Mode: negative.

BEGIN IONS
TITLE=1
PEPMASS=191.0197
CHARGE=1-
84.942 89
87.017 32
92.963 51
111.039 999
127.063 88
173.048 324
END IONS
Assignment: Best ion formula, uncertain: C6H7O7-. Much of the strong signal is not assigned to this ion. The spectrum may be mixed. Elutes at 16.8 min. CE 35.

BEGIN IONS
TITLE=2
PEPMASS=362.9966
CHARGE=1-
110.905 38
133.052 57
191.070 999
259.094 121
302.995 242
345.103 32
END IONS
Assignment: Reads as inorganic or metal-containing ion. This scan alone may not settle the call. Elutes at 16.5 min. CE 35.

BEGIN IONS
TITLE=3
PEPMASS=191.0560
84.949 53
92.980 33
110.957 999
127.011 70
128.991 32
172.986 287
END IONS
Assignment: Best ion formula, uncertain: C7H11O6-. This scan alone may not settle the call. Much of the strong signal is not assigned to this ion. The spectrum may be mixed. Elutes at 16.5 min. CE 35.

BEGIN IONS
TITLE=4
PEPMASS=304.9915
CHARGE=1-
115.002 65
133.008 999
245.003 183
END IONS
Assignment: Reads as inorganic or metal-containing ion. This scan alone may not settle the call. Elutes at 16.9 min. CE 35.

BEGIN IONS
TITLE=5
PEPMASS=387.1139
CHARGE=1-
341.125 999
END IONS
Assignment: Best ion formula, uncertain: C13H23O13-. This scan alone may not settle the call. Much of the strong signal is not assigned to this ion. Elutes at 16.8 min. CE 35.

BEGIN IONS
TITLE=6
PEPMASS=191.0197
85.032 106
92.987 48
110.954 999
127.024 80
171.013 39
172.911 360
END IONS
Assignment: Best ion formula, uncertain: C6H7O7-. Much of the strong signal is not assigned to this ion. The spectrum may be mixed. Elutes at 16.8 min. CE 35.

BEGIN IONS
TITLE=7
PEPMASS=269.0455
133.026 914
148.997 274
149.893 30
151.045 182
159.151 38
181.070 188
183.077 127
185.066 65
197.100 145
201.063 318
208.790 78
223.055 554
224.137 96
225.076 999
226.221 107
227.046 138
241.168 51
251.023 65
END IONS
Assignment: Best ion formula, uncertain: C15H9O5-. Much of the strong signal is not assigned to this ion. Elutes at 16.6 min. CE 35.

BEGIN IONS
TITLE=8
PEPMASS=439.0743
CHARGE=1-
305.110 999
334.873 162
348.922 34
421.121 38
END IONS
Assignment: Ranked ion formulas (unconfirmed): C17H19N4O6S2-, score 0.15. Elutes at 16.5 min. CE 35.

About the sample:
Listed for the study as a whole: Petroselinum crispum, blank sample
Mass spectrometer: LTQ-FT (Thermo Fisher Scientific)
Sample metadata: treatment: greenhouse grown; tissue: shoot; cultivar: Paramount
Dataset: LC-MS analysis of parsley
Repository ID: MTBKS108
